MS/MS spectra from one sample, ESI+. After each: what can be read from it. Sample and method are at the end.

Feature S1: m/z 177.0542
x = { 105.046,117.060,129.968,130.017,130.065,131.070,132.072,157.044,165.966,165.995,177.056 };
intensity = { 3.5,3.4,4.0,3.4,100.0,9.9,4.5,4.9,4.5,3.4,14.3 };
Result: The ion is C10H9O3+. Possibly formed in the source. Some main peaks are unassigned, so the spectrum may be mixed. Retention 171 s.

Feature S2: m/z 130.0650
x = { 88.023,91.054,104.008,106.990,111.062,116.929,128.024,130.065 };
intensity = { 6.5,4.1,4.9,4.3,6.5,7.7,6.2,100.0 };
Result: Ion formula probably C9H8N+. This scan alone may not settle the call. Retention 172 s.

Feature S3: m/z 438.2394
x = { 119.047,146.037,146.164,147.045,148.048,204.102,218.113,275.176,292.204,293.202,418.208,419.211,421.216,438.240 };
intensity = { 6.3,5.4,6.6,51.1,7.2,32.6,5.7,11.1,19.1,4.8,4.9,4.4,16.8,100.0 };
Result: Likely Dicoumaroyl Spermidine, O=C(C=Cc1ccc(O)cc1)NCCCCNCCCNC(=O)C=Cc1ccc(O)cc1 (C25H31N3O4, [M+H]+). (p = 0.72). Retention 173 s.
Annotated peaks: 119.047 C6H5N3+•; 146.164 C7H20N3+; 204.102 C12H14NO2+; 218.113 C8H16N3O4+; 275.176 C16H23N2O2+ (loss of C9H9NO2); 292.204 C21H26N+ (loss of C4H6N2O4); 438.240 C25H32N3O4+ precursor
Possible structures for C25H31N3O4 [M+H]+ (probability): Dicoumaroyl Spermidine, O=C(C=Cc1ccc(O)cc1)NCCCCNCCCNC(=O)C=Cc1ccc(O)cc1 72%; O=C1CC(c2ccc(O)cc2)NCCCN(C(=O)C=Cc2ccc(O)cc2)CCCCN1 7%; other 21%

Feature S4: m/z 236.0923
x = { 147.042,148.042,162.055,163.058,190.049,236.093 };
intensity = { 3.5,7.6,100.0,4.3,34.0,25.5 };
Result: Likely formula C12H13NO4 ([M+H]+, ion C12H14NO4+). This scan alone may not settle the call. (p = 0.90). Retention 174 s.
Annotated peaks: 162.055 C9H8NO2+ (loss of C3H6O2); 190.049 C10H8NO3+ (loss of C2H6O); 236.093 C12H14NO4+ precursor

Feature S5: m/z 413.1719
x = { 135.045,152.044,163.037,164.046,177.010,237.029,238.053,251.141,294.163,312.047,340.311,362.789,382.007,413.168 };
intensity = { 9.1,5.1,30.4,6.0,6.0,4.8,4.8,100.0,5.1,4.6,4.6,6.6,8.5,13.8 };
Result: Ion formula probably C22H25N2O6+. This scan alone may not settle the call. Retention 176 s.

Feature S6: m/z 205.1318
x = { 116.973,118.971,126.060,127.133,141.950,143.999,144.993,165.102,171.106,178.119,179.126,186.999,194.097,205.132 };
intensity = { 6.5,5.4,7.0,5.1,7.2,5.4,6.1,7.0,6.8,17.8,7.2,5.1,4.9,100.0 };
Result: The ion is C10H18N2NaO+. This scan alone may not settle the call. Retention 180 s.

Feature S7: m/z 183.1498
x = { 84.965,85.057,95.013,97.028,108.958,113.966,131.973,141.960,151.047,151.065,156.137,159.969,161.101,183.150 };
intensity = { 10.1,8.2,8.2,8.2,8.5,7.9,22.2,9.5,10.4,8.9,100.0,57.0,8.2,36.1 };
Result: The ion is C10H19N2O+. This scan alone may not settle the call. Some main peaks are unassigned, so the spectrum may be mixed. Retention 181 s.

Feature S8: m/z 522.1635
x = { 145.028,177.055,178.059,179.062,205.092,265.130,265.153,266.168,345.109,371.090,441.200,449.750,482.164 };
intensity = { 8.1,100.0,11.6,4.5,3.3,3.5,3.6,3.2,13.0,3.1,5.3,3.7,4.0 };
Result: Ion formula probably C24H29N2O9S+. The selected precursor is its M+1 isotope peak. (p = 0.58). Retention 183 s.

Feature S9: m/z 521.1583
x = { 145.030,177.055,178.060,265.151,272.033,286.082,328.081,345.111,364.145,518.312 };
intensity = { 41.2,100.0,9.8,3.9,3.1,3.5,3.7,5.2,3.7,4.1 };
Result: Ion formula probably C24H29N2O9S+. This scan alone may not settle the call. Retention 184 s.

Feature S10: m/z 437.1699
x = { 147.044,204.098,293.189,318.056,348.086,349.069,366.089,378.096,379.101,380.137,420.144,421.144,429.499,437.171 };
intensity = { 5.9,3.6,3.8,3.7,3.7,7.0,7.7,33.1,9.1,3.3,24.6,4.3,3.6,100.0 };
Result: Ion formula probably C24H25N2O6+. This scan alone may not settle the call. (p = 0.74). Retention 190 s.
Annotated peaks: 147.044 C9H7O2+; 293.189 C21H25O+ (loss of C3N2O5); 348.086 C20H14NO5+ (loss of C4H11NO); 349.069 C20H13O6+ (loss of C4H12N2); 378.096 C21H16NO6+ (loss of C3H9N); 420.144 C24H22NO6+ (loss of NH3); 437.171 C24H25N2O6+ precursor

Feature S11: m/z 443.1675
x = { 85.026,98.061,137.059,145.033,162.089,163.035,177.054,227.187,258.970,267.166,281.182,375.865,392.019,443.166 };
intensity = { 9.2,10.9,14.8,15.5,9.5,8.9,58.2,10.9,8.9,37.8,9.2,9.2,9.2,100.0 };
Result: Ion formula probably C22H28NaO8+. This scan alone may not settle the call. Retention 190 s.

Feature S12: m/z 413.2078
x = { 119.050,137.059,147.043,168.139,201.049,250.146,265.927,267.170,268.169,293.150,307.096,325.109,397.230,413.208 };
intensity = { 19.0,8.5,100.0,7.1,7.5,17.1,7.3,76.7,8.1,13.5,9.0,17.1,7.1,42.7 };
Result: Likely formula C23H28N2O5 ([M+H]+, ion C23H29N2O5+). (p = 0.78). Retention 194 s.
Annotated peaks: 119.050 C8H7O+; 137.059 C8H9O2+; 147.043 C9H7O2+; 168.139 C10H18NO+; 201.049 C7H9N2O5+; 250.146 C17H18N2+•; 267.170 C14H23N2O3+ (loss of C9H6O2); 268.169 C18H22NO+ (loss of C5H7NO4); 293.150 C15H21N2O4+ (loss of C8H8O); 413.208 C23H29N2O5+ precursor

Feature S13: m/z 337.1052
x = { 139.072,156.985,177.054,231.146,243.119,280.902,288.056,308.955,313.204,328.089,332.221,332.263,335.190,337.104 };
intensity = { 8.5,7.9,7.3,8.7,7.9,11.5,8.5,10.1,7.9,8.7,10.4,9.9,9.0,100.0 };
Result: Ion formula probably C18H18NaO5+. This ion alone may not settle the call. Retention 196 s.

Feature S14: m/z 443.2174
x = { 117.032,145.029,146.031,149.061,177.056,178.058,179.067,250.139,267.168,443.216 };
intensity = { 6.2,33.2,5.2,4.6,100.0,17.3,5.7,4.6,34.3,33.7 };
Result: The ion is C24H31N2O6+. Retention 198 s.

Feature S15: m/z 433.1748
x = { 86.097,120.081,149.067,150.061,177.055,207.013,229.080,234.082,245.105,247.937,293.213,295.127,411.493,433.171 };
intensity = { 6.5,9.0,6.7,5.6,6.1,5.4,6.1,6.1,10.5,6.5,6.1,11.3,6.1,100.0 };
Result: The ion is C23H26N2NaO5+. This ion alone may not settle the call. Retention 198 s.

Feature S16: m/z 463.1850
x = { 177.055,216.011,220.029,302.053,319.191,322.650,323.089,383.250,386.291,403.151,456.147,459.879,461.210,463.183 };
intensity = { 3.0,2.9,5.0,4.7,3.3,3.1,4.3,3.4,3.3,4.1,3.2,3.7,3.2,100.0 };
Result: The ion is C24H28N2NaO6+. This scan alone may not settle the call. Retention 201 s.

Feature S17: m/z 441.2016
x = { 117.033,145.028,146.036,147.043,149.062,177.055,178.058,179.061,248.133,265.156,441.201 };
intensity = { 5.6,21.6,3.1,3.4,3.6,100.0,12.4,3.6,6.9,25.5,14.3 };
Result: Likely Diferuloyl putrescine, COc1cc(C=CC(=O)NCCCCNC(=O)C=Cc2ccc(O)c(OC)c2)ccc1O (C24H28N2O6, [M+H]+). (p = 0.80). Retention 201 s.
Annotated peaks: 117.033 C8H5O+; 145.028 C9H5O2+; 177.055 C10H9O3+ feruloyl acylium; 441.201 C24H29N2O6+ precursor
Possible structures for C24H28N2O6 [M+H]+ (probability): Diferuloyl putrescine, COc1cc(C=CC(=O)NCCCCNC(=O)C=Cc2ccc(O)c(OC)c2)ccc1O 80%; other 20%

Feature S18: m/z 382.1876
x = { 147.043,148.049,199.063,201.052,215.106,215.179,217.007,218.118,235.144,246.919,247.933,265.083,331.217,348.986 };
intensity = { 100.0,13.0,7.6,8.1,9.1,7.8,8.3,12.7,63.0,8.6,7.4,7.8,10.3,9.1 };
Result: Ion formula probably C20H24N5O3+. (p = 0.52). Retention 201 s.
Annotated peaks: 147.043 C9H7O2+; 215.106 C14H15O2+ (loss of C6H9N5O); 218.118 C13H16NO2+ (loss of C7H8N4O); 235.144 C13H19N2O2+ (loss of C7H5N3O)

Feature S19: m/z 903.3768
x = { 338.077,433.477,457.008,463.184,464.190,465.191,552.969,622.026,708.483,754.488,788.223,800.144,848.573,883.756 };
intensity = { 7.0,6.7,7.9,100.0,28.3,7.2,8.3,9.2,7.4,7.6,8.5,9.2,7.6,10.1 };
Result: Likely Diferuloyl putrescine, COc1cc(C=CC(=O)NCCCCNC(=O)C=Cc2ccc(O)c(OC)c2)ccc1O (C24H28N2O6, [2M+Na]+). This ion alone may not settle the call. (p = 0.85). Retention 202 s.
Annotated peaks: 338.077 C17H12N3O5+

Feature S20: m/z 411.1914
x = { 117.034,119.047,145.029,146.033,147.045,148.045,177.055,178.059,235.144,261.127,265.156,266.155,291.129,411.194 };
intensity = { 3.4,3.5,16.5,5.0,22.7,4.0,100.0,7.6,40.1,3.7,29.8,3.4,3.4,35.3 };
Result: Likely COc1cc(C=CC(=O)NCCCCNC(=O)C=Cc2ccc(O)cc2)ccc1O (C23H26N2O5, [M+H]+). Likely class: Cinnamic acids and derivatives. (p = 0.72). Retention 204 s.
Annotated peaks: 147.045 C9H7O2+ coumaroyl acylium; 177.055 C10H9O3+ feruloyl acylium; 235.144 C13H19N2O2+ (loss of C10H8O3); 411.194 C23H27N2O5+ precursor
Possible structures for C23H26N2O5 [M+H]+ (probability): COc1cc(C=CC(=O)NCCCCNC(=O)C=Cc2ccc(O)cc2)ccc1O 72%; Coumaroyl feruloylputrescine, COc1cc(C=CC(=O)N(CCCCN)C(=O)C=Cc2ccc(O)cc2)ccc1O 4%; other 24%

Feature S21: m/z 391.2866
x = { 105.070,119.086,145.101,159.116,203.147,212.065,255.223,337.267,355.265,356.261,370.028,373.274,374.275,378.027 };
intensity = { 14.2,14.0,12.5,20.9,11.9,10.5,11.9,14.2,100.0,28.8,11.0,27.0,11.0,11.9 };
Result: The ion is C24H39O4+. This scan alone may not settle the call. Retention 204 s.

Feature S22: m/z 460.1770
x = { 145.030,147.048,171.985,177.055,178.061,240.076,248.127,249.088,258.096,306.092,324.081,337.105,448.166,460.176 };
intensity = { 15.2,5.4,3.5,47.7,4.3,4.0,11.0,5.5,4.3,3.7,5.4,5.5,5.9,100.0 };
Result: Ion formula probably C27H26NO6+. This scan alone may not settle the call. Retention 209 s.

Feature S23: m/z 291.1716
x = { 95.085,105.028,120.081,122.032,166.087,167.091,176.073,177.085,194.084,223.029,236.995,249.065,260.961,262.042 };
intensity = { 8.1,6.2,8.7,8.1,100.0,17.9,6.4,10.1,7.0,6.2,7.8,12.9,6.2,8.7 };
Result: Ion formula probably C16H23N2O3+. This scan alone may not settle the call. Retention 210 s.

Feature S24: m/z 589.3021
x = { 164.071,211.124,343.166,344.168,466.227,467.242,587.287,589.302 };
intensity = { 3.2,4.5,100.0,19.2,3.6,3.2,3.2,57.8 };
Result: [M+H]+ of C33H40N4O6; best candidate, uncertain: C=CC1=C(C)C(CC2=NC(=Cc3[nH]c(CC4NC(=O)C(C)=C4CC)c(C)c3CCC(=O)O)C(CCC(=O)O)=C2C)NC1=O. Likely class: Tetrapyrroles and derivatives. (p = 0.59). Retention 216 s.
Annotated peaks: 211.124 C14H15N2+; 343.166 C19H23N2O4+; 589.302 C33H41N4O6+ precursor
Possible structures for C33H40N4O6 [M+H]+ (probability): C=CC1=C(C)C(CC2=NC(=Cc3[nH]c(CC4NC(=O)C(C)=C4CC)c(C)c3CCC(=O)O)C(CCC(=O)O)=C2C)NC1=O 59%; other 41%

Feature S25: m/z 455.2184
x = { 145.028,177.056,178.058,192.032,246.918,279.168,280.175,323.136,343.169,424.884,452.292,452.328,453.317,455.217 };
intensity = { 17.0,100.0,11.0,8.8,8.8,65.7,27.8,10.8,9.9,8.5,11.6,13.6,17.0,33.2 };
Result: Likely formula C25H30N2O6 ([M+H]+, ion C25H31N2O6+). Retention 218 s.

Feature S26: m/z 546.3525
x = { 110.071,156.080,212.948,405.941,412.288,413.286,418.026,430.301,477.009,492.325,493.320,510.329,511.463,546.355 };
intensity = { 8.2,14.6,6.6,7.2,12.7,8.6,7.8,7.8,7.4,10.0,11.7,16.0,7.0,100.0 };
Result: The ion is C30H48N3O6+. This scan alone may not settle the call. Retention 222 s.

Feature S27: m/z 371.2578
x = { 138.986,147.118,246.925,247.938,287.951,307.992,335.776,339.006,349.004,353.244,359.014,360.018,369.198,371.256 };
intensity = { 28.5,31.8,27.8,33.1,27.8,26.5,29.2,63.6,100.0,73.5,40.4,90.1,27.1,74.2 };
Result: Ion formula probably C24H35O3+. This scan alone may not settle the call. Some main peaks are unassigned, so the spectrum may be mixed. Retention 231 s.

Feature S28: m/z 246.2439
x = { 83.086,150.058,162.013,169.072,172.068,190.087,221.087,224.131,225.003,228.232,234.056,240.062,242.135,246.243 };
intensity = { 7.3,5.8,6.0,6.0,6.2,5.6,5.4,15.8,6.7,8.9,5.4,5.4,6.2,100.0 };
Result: Ion formula probably C14H32NO2+. This scan alone may not settle the call. Retention 235 s.

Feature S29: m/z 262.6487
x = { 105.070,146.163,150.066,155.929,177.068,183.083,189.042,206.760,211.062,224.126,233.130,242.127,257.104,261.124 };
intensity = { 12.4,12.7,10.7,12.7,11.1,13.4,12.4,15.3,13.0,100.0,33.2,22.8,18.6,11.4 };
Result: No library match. Formula: undetermined. Retention 236 s.

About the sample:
Sample origin: Homo sapiens
Acquired on: impact
Sample metadata: material: feces; time: day 24; clinical group: healthy; method: C18 reverse phase, ESI positive, Maxis Impact HD; extract: ethanol-water (9:1)
Dataset: Malawi Legume Study
Tags: Stool, metabolomics
